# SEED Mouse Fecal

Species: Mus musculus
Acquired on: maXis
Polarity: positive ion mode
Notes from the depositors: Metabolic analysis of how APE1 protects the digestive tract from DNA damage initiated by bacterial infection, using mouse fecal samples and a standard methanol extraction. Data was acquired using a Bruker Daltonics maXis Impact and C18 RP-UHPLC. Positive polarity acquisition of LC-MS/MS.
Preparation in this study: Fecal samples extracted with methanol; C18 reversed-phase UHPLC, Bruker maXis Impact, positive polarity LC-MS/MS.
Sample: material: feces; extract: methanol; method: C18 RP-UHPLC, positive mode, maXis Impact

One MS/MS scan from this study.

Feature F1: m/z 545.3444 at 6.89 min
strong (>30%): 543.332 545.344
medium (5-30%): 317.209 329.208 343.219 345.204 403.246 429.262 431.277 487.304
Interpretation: No confident formula. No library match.
